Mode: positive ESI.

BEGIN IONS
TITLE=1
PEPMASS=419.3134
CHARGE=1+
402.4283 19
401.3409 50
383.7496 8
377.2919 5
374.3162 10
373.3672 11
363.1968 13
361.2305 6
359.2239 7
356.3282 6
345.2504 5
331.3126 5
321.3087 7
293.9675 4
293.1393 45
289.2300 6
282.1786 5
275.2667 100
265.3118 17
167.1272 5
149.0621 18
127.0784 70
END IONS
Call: Ion formula probably C26H43O4+. Much of the strong signal is not assigned to this ion. Elutes at 25.1 min.

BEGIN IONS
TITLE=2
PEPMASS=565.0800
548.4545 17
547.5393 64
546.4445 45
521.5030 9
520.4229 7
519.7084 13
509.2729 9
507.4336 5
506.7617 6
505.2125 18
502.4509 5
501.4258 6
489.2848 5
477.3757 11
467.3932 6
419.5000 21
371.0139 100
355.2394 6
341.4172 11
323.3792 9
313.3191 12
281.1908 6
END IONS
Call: [M+H]+ of C16H26N2O16P2; a weak lead is dTDP-D-glucose, Cc1cn(C2CC(O)C(COP(=O)(O)OP(=O)(O)OC3OC(CO)C(O)C(O)C3O)O2)c(=O)[nH]c1=O or something close to it. Much of the strong signal is not assigned to this ion. Elutes at 25.2 min.

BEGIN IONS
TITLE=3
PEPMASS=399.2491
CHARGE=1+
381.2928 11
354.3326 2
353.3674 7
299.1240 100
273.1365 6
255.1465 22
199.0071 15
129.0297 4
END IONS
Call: [M+H]+ of C18H39O7P, probably Tri(butoxyethyl)phosphate, CCCCOCCOP(=O)(OCCOCCCC)OCCOCCCC. Class: Organic phosphoric acids and derivatives. A better scan would help confirm this. Elutes at 25.3 min.
Peaks: 299.1240 = C11H24O7P+; 129.0297 = C2H10O4P+
Structure candidates for C18H39O7P [M+H]+, most likely first: Tri(butoxyethyl)phosphate, CCCCOCCOP(=O)(OCCOCCCC)OCCOCCCC 85%; not listed 15%

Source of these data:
Sample origin: Mus musculus
MS platform: LTQ Orbitrap Velos
Run details: time: 1 days; material: lung; method: lipidomics LC-MS/MS positive mode, LTQ Orbitrap Velos
Study: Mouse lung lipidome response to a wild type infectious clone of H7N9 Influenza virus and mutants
